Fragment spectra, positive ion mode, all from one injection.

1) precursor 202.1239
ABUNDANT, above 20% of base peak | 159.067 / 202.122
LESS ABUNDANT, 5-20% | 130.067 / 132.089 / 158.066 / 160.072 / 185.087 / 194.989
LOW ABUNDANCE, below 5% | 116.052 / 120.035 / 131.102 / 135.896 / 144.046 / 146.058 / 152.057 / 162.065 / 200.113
[M+H]+ of C13H15NO; best candidate, uncertain: 2-butyl-1H-quinolin-4-one, CCCCc1cc(=O)c2ccccc2[nH]1. This scan alone may not settle the call. Observed at 170 s.
Chance of each structure for C13H15NO [M+H]+: 2-butyl-1H-quinolin-4-one, CCCCc1cc(=O)c2ccccc2[nH]1: 0.55; 2-(2-methylpropyl)-1H-quinolin-4-one, CC(C)Cc1cc(=O)c2ccccc2[nH]1: 0.03; not listed: 0.42

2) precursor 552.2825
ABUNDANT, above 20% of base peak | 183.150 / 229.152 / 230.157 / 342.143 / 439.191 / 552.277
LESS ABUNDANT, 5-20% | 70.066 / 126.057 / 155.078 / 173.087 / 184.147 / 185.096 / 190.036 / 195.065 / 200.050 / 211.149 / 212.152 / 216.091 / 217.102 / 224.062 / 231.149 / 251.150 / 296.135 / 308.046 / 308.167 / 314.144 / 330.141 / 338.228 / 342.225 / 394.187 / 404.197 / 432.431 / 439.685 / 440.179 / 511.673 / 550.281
Tentatively CCC(C)C(NC(=O)C1CCCN1C(=O)CNC(=O)C1CCCN1C(=O)C(N)Cc1ccccc1)C(=O)O or a related isomer (C27H39N5O6, [M+Na]+). Another ion of the same compound would help confirm this. Observed at 172 s.
Assigned peaks: 552.277 = C27H39N5NaO6+ precursor; 229.152 = C9H22N2NaO3+; 211.149 = C16H19+; 183.150 = C10H19N2O+; 70.066 = C4H8N+

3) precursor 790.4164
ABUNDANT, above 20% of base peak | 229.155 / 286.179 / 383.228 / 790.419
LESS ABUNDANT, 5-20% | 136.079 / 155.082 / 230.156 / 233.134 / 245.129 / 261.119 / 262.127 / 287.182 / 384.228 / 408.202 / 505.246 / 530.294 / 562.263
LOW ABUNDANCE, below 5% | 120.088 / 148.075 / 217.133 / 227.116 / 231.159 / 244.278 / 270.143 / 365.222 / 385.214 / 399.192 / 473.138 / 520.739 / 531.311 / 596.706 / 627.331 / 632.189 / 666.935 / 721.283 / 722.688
Tentatively CCC(C)C(NC(=O)C1CCCN1C(=O)CNC(=O)C1CCCN1C(=O)C(Cc1ccccc1)NC(=O)C1CCCN1C(=O)C(N)Cc1ccc(O)cc1)C(=O)O or a related isomer (C41H55N7O9, [M+H]+). Observed at 177 s.
Chance of each structure for C41H55N7O9 [M+H]+: CCC(C)C(NC(=O)C1CCCN1C(=O)CNC(=O)C1CCCN1C(=O)C(Cc1ccccc1)NC(=O)C1CCCN1C(=O)C(N)Cc1ccc(O)cc1)C(=O)O: 0.66; not listed: 0.34
Assigned peaks: 790.419 = C41H56N7O9+ precursor; 261.119 = C9H17N4O5+; 245.129 = C14H17N2O2+; 229.155 = C11H21N2O3+; 217.133 = C13H17N2O+; 155.082 = C7H11N2O2+; 148.075 = C9H10NO+

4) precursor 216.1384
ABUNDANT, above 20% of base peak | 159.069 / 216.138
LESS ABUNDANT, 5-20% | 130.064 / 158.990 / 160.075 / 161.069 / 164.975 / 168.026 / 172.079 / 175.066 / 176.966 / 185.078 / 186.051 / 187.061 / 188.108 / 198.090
Ion C14H18NO+, likely [M+H]+ of C14H17NO; structure open. This scan alone may not settle the call. Observed at 195 s.
Chance of each structure for C14H17NO [M+H]+: Pseudane V, CCCCCc1cc(=O)c2ccccc2[nH]1: 0.30; 2-isopentylquinoline-4-one, CC(C)CCc1cc(=O)c2ccccc2[nH]1: 0.07; not listed: 0.63
Assigned peaks: 216.138 = C14H18NO+ precursor; 188.108 = C12H14NO+; 130.064 = C9H8N+

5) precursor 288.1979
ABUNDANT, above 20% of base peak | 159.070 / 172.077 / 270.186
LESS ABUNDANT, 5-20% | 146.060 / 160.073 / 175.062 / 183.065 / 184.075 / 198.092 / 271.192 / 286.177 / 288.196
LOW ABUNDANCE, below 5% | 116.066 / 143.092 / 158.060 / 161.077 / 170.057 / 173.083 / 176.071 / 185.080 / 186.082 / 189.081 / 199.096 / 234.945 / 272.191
Tentative composition C18H26NO2+. This scan alone may not settle the call. Observed at 228 s.
Assigned peaks: 288.196 = C18H26NO2+ precursor; 270.186 = C18H24NO+; 172.077 = C11H10NO+; 146.060 = C9H8NO+

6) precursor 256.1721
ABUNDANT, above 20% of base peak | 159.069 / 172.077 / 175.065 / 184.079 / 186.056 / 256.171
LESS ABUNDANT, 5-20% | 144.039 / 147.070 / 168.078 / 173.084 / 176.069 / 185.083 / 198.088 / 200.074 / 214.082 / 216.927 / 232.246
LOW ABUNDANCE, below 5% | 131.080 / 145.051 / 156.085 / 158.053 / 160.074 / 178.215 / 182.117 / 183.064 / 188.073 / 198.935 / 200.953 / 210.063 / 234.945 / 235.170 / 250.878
Probably not a sample metabolite as such: calcium adduct ion, CaC13H28O2+. Observed at 255 s.

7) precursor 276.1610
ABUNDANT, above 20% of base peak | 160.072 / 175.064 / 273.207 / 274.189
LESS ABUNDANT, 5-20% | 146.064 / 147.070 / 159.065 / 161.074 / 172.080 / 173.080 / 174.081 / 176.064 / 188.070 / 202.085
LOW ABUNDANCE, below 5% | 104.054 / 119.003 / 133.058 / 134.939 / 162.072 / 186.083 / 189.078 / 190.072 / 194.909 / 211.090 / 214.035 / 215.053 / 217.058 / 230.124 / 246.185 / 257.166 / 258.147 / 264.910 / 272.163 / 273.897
Ion C16H22NO3+, likely [M+H]+ of C16H21NO3; structure open. Much of the strong signal is not assigned to this ion. Observed at 262 s.

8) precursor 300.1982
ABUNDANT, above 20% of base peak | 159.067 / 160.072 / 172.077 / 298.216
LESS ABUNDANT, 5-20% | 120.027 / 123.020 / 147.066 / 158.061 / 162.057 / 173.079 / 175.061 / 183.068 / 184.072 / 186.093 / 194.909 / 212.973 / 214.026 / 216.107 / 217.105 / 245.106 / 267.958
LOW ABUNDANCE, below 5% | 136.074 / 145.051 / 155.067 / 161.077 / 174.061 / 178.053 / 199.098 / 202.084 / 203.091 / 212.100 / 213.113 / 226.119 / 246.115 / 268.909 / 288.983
Probably not a sample metabolite as such: calcium adduct ion, CaC18H30N+. Observed at 264 s.

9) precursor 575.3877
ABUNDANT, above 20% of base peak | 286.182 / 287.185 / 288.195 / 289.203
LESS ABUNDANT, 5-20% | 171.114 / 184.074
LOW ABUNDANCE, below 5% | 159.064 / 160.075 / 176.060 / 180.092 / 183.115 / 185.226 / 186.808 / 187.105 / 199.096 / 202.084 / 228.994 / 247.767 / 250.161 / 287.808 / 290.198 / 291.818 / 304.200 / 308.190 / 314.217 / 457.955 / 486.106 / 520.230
Ion C36H51N2O4+, likely [2M+H]+ of C18H25NO2; structure open. Another ion of the same compound would help confirm this. Observed at 266 s.
Assigned peaks: 288.195 = C18H26NO2+; 286.182 = C18H24NO2+; 184.074 = C12H10NO+; 171.114 = C8H15N2O2+

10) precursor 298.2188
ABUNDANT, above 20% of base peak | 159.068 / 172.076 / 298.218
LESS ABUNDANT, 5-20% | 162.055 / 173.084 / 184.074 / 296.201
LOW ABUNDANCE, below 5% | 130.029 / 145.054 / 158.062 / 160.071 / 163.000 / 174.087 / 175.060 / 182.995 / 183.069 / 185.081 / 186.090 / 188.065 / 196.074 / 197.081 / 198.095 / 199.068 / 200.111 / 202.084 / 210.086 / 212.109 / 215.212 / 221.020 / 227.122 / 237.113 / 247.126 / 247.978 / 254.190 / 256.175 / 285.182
Tentatively CCCCCCCCC=CCc1cc(=O)c2ccccc2[nH]1 or a related isomer (C20H27NO, [M+H]+). Observed at 270 s.
Chance of each structure for C20H27NO [M+H]+: CCCCCCCCC=CCc1cc(=O)c2ccccc2[nH]1: 0.50; 2-[(E)-dec-1-enyl]-1-methylquinolin-4-one, CCCCCCCCC=Cc1cc(=O)c2ccccc2n1C: 0.06; 2-octyl-1-prop-1-enylquinolin-4-one, CC=Cn1c(CCCCCCCC)cc(=O)c2ccccc21: 0.04; not listed: 0.40
Assigned peaks: 298.218 = C20H28NO+ precursor; 212.109 = C14H14NO+; 186.090 = C12H12NO+; 184.074 = C12H10NO+; 172.076 = C11H10NO+

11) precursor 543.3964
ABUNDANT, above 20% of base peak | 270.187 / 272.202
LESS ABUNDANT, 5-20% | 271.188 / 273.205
Tentative composition C36H51N2O2+. Observed at 274 s.
Assigned peaks: 272.202 = C18H26NO+; 270.187 = C18H24NO+

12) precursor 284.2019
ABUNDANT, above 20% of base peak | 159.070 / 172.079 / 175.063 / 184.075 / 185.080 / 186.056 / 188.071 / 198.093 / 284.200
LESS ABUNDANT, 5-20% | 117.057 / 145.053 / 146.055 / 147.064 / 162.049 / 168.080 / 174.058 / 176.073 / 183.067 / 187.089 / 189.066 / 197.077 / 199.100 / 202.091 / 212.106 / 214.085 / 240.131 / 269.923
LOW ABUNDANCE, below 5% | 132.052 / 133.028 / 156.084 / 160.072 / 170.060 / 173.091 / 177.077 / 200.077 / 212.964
Probably not a sample metabolite as such: calcium adduct ion, CaC13H30N3O+. Observed at 278 s.

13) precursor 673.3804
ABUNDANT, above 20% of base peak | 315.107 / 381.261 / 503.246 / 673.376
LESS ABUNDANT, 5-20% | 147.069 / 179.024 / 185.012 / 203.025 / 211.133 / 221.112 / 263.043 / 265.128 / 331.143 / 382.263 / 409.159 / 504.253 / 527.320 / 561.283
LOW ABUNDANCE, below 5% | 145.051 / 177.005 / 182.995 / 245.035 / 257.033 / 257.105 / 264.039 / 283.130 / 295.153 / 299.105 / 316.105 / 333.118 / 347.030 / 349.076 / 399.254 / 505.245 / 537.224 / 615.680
Tentative composition C32H58NaO13+. This scan alone may not settle the call. Observed at 284 s.
Chance of each structure for C32H58O13 [M+Na]+: Rha-Rha-C10-C10, CCCCCCCC(CC(=O)O)OC(=O)CC(CCCCCCC)OC1OC(C)C(O)C(O)C1OC1OC(C)C(O)C(O)C1O: 0.28; CCCCCCCC(CC(=O)O)OC(=O)CC(CCCCCCC)OC1OC(C)C(O)C(OC2OC(C)C(O)C(O)C2O)C1O: 0.06; CCCCCC(C)C(CC(=O)O)OC(=O)CC(OC1OC(C)C(O)C(O)C1OC1OC(C)C(O)C(O)C1O)C(C)CCCCC: 0.03; not listed: 0.63
Assigned peaks: 673.376 = C32H58NaO13+ precursor; 561.283 = C25H46NaO12+; 527.320 = C26H48NaO9+; 265.128 = C11H21O7+; 263.043 = C9H11O9+; 257.105 = C12H17O6+; 211.133 = C12H19O3+; 145.051 = C6H9O4+

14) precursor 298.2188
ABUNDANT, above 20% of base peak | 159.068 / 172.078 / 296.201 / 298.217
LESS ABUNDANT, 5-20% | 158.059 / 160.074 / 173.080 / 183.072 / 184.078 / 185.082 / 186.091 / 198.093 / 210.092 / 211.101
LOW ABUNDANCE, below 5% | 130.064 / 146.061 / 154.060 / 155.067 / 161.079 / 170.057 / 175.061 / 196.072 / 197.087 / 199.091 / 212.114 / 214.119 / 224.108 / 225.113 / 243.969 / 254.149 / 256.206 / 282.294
Tentative composition C20H28NO+. This scan alone may not settle the call. Observed at 291 s.

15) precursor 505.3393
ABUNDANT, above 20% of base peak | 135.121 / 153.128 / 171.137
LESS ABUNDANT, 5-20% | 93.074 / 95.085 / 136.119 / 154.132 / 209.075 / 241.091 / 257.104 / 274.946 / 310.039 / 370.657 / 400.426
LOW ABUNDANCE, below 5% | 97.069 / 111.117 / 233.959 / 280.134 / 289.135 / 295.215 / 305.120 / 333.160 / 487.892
Tentatively Rha-C10-C10, CCCCCCCC(CC(=O)O)OC(=O)CC(CCCCCCC)OC1OC(C)C(O)C(O)C1O or a related isomer (C26H48O9, [M+H]+). This scan alone may not settle the call. Observed at 295 s.
Chance of each structure for C26H48O9 [M+H]+: Rha-C10-C10, CCCCCCCC(CC(=O)O)OC(=O)CC(CCCCCCC)OC1OC(C)C(O)C(O)C1O: 0.51; not listed: 0.49
Assigned peaks: 305.120 = C13H21O8+; 295.215 = C14H31O6+; 257.104 = C12H17O6+; 241.091 = C8H17O8+; 171.137 = C10H19O2+; 153.128 = C10H17O+; 95.085 = C7H11+

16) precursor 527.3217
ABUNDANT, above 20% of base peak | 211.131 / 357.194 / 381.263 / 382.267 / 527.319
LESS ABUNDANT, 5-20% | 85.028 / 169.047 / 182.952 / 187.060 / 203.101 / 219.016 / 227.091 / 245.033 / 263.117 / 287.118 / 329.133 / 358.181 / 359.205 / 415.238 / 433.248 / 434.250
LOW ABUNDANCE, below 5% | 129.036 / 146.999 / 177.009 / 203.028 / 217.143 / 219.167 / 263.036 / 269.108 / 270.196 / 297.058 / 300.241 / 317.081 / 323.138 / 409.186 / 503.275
[M+Na]+ of C26H48O9; probably Rha-C10-C10, CCCCCCCC(CC(=O)O)OC(=O)CC(CCCCCCC)OC1OC(C)C(O)C(O)C1O or a near isomer. Observed at 301 s.
Chance of each structure for C26H48O9 [M+Na]+: Rha-C10-C10, CCCCCCCC(CC(=O)O)OC(=O)CC(CCCCCCC)OC1OC(C)C(O)C(O)C1O: 0.70; CCCCCCCCC(OC(=O)CC(CCCCCCC)OC1OC(C)C(O)C(O)C1O)C(=O)O: 0.04; not listed: 0.26
Assigned peaks: 527.319 = C26H48NaO9+ precursor; 433.248 = C21H37O9+; 415.238 = C21H35O8+; 357.194 = C18H29O7+; 317.081 = C11H18NaO9+; 219.016 = C7H7O8+; 217.143 = C11H21O4+; 187.060 = C8H11O5+; 169.047 = C6H10NaO4+; 85.028 = C4H5O2+

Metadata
Organism: Pseudomonas aeruginosa
Acquired on: microTOF LC
Study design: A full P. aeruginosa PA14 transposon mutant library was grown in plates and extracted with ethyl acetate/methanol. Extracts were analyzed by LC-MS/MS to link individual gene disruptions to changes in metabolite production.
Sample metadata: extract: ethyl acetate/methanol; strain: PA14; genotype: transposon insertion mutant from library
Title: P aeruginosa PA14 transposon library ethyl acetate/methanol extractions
